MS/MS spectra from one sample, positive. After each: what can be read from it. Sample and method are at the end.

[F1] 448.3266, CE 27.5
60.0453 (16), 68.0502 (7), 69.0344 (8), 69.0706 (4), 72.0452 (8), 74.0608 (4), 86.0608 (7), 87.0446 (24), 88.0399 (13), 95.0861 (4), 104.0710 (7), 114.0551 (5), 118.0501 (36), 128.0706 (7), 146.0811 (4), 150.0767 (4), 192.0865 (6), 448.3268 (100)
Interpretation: Small ions: 146.0811 C6H12NO3+, 128.0706 C6H10NO2+, 118.0501 C4H8NO3+, 114.0551 C5H8NO2+, 104.0710 C4H10NO2+, 95.0861 C7H11+, 88.0399 C3H6NO2+, 87.0446 C4H7O2+, 86.0608 C4H8NO+, 74.0608 C3H8NO+, 69.0706 C5H9+, 68.0502 C4H6N+. No confident formula. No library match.

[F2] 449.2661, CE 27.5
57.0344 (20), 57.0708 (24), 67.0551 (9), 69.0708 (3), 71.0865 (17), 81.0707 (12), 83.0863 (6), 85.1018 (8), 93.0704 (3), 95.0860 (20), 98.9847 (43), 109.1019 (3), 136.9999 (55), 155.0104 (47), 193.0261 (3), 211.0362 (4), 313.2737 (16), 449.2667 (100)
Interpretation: Small ions: 109.1019 C8H13+, 95.0860 C7H11+, 93.0704 C7H9+, 85.1018 C6H13+, 83.0863 C6H11+. Candidate ion formulas, none certain: C22H42O7P+ (score 0.35, explains 63%). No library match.

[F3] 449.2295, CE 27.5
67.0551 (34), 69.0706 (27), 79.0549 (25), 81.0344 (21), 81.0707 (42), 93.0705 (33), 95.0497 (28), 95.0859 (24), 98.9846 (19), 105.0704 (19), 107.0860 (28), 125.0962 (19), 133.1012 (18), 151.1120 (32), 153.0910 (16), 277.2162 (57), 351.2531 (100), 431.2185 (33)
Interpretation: A weak lead: LPA 18:3;O, C21H37O8P, [M+H]+.
Assigned peaks: 431.2185 = C21H36O7P+; 351.2531 = C21H35O4+; 277.2162 = C18H29O2+; 153.0910 = C9H13O2+; 151.1120 = C10H15O+; 133.1012 = C10H13+; 125.0962 = C8H13O+; 107.0860 = C8H11+; 105.0704 = C8H9+; 98.9846 = H4O4P+; 95.0859 = C7H11+; 95.0497 = C6H7O+; 93.0705 = C7H9+; 81.0707 = C6H9+; 81.0344 = C5H5O+; 79.0549 = C6H7+; 69.0706 = C5H9+; 67.0551 = C5H7+

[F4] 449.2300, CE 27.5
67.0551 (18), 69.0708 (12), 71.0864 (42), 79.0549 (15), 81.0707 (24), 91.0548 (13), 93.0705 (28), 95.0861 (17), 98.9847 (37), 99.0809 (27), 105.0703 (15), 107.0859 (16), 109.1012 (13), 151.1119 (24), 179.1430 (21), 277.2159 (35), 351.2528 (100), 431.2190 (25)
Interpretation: A weak lead: LPA 18:3;O, C21H37O8P, [M+H]+.
Assigned peaks: 431.2190 = C21H36O7P+; 351.2528 = C21H35O4+; 277.2159 = C18H29O2+; 179.1430 = C12H19O+; 151.1119 = C10H15O+; 109.1012 = C8H13+; 107.0859 = C8H11+; 105.0703 = C8H9+; 99.0809 = C6H11O+; 98.9847 = H4O4P+; 95.0861 = C7H11+; 93.0705 = C7H9+; 91.0548 = C7H7+; 81.0707 = C6H9+; 79.0549 = C6H7+; 71.0864 = C5H11+; 69.0708 = C5H9+; 67.0551 = C5H7+

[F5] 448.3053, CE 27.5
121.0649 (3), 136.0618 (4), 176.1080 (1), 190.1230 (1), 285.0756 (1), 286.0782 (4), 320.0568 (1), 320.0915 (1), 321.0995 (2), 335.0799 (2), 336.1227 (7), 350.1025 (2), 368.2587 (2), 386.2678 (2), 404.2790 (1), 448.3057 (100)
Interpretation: Small ions: 136.0618 C5H6N5+, 121.0649 C8H9O+. No confident formula. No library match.

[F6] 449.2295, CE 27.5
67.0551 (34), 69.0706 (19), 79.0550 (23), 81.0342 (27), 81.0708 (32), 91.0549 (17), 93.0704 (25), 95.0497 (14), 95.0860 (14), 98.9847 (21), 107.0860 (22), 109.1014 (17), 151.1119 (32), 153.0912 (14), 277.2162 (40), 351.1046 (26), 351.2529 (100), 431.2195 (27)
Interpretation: A weak lead: LPA 18:3;O, C21H37O8P, [M+H]+.
Assigned peaks: 431.2195 = C21H36O7P+; 351.2529 = C21H35O4+; 277.2162 = C18H29O2+; 153.0912 = C9H13O2+; 151.1119 = C10H15O+; 109.1014 = C8H13+; 107.0860 = C8H11+; 98.9847 = H4O4P+; 95.0860 = C7H11+; 95.0497 = C6H7O+; 93.0704 = C7H9+; 91.0549 = C7H7+; 81.0708 = C6H9+; 81.0342 = C5H5O+; 79.0550 = C6H7+; 69.0706 = C5H9+; 67.0551 = C5H7+

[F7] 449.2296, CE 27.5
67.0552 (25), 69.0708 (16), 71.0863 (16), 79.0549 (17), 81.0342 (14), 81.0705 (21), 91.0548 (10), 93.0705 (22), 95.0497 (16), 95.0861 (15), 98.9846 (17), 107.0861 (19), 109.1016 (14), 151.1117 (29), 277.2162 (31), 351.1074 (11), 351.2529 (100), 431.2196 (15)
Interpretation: A weak lead: LPA 18:3;O, C21H37O8P, [M+H]+.
Assigned peaks: 431.2196 = C21H36O7P+; 351.2529 = C21H35O4+; 277.2162 = C18H29O2+; 151.1117 = C10H15O+; 109.1016 = C8H13+; 107.0861 = C8H11+; 98.9846 = H4O4P+; 95.0861 = C7H11+; 95.0497 = C6H7O+; 93.0705 = C7H9+; 91.0548 = C7H7+; 81.0705 = C6H9+; 81.0342 = C5H5O+; 79.0549 = C6H7+; 71.0863 = C5H11+; 69.0708 = C5H9+; 67.0552 = C5H7+

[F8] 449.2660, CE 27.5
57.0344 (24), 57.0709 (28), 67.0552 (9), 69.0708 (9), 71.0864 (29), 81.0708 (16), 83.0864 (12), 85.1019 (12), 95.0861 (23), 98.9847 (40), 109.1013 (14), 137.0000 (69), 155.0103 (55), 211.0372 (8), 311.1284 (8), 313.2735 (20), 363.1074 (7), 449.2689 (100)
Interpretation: Small ions: 109.1013 C8H13+, 95.0861 C7H11+, 85.1019 C6H13+. Candidate ion formulas, none certain: C22H42O7P+ (score 0.37, explains 53%). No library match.

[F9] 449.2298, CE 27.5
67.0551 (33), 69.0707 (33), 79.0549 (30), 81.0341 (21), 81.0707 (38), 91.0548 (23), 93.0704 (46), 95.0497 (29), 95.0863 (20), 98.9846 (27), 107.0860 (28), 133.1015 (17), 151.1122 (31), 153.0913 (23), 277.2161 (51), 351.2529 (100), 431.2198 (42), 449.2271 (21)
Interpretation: A weak lead: LPA 18:3;O, C21H37O8P, [M+H]+.
Assigned peaks: 449.2271 = C21H38O8P+ precursor; 431.2198 = C21H36O7P+; 351.2529 = C21H35O4+; 277.2161 = C18H29O2+; 153.0913 = C9H13O2+; 151.1122 = C10H15O+; 133.1015 = C10H13+; 107.0860 = C8H11+; 98.9846 = H4O4P+; 95.0863 = C7H11+; 95.0497 = C6H7O+; 93.0704 = C7H9+; 91.0548 = C7H7+; 81.0707 = C6H9+; 81.0341 = C5H5O+; 79.0549 = C6H7+; 69.0707 = C5H9+; 67.0551 = C5H7+

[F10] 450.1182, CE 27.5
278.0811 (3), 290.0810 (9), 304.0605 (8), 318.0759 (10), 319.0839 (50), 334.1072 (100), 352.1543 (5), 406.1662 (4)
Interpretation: Candidate ion formulas, none certain: C24H20NO8+ (score 0.74, explains 88%). If C24H20NO8+: main product ions: 334.1072 C20H16NO4+, 318.0759 C19H12NO4+, 304.0605 C18H10NO4+, 290.0810 C18H12NO3+. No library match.

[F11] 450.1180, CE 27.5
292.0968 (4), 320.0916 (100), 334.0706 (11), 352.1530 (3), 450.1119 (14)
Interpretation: Candidate ion formulas, none certain: C24H20NO8+ (score 0.84, explains 90%). If C24H20NO8+: fragments: 334.0706 C19H12NO5+, 320.0916 C19H14NO4+, 292.0968 C18H14NO3+. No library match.

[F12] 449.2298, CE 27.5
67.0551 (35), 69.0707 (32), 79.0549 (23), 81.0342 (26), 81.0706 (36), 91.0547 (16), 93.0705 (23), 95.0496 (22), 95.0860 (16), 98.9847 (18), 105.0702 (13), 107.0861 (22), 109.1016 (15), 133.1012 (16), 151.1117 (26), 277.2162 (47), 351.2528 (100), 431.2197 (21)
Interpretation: A weak lead: LPA 18:3;O, C21H37O8P, [M+H]+.
Assigned peaks: 431.2197 = C21H36O7P+; 351.2528 = C21H35O4+; 277.2162 = C18H29O2+; 151.1117 = C10H15O+; 133.1012 = C10H13+; 109.1016 = C8H13+; 107.0861 = C8H11+; 105.0702 = C8H9+; 98.9847 = H4O4P+; 95.0860 = C7H11+; 95.0496 = C6H7O+; 93.0705 = C7H9+; 91.0547 = C7H7+; 81.0706 = C6H9+; 81.0342 = C5H5O+; 79.0549 = C6H7+; 69.0707 = C5H9+; 67.0551 = C5H7+

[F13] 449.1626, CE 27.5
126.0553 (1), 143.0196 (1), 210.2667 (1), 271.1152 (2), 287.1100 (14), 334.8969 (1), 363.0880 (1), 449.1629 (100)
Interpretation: Ion formula probably C17H30NaO12+.
Assigned peaks: 449.1629 = C17H30NaO12+ precursor; 287.1100 = C11H20NaO7+; 271.1152 = C11H20NaO6+; 143.0196 = C2H7O7+
Candidates for C17H30O12 [M+Na]+, with the chance of each: CCC(C)C(=O)OC1C(OC2OC(CO)C(O)C(O)C2O)OC(CO)C(O)C1O 20%; CCCCC(=O)OCC1OC(OC2(CO)OC(CO)C(O)C2O)C(O)C(O)C1O 5%; CC(C)CC(=O)OCC1OC(OC2(CO)OC(CO)C(O)C2O)C(O)C(O)C1O 5%; CCC(C)C(=O)OCC1OC(OC2OC(CO)C(O)C(O)C2O)C(O)C(O)C1O 4%; CCCCC(=O)OCC1(OC2OC(CO)C(O)C(O)C2O)OC(CO)C(O)C1O 4%; something else 62%

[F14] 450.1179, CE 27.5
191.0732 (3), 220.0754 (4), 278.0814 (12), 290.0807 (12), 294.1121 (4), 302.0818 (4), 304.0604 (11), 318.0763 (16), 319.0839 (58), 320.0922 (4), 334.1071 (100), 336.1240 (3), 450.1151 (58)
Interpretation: Precursor loses C5H8O4 to 318.0763, C6H10O4 to 304.0604. Candidate ion formulas, none certain: C24H20NO8+ (score 0.79, explains 95%). If C24H20NO8+: fragments: 334.1071 C20H16NO4+, 320.0922 C19H14NO4+, 318.0763 C19H12NO4+, 304.0604 C18H10NO4+, 294.1121 C18H16NO3+, 290.0807 C18H12NO3+, 278.0814 C17H12NO3+, 220.0754 C15H10NO+. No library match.

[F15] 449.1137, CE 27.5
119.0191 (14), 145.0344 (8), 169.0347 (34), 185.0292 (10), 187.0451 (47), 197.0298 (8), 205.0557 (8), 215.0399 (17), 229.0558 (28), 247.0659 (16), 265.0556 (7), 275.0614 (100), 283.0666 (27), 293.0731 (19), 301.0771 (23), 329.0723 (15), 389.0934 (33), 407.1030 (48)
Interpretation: Precursor loses C2H2O to 407.1030, C2H4O2 to 389.0934. Candidate ion formulas, none certain: C22H22N2NaO5S+ (score 0.10, explains 96%). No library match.

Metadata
Source given for the study: Coptis chinensis
Mass spectrometer: Q Exactive
Dataset: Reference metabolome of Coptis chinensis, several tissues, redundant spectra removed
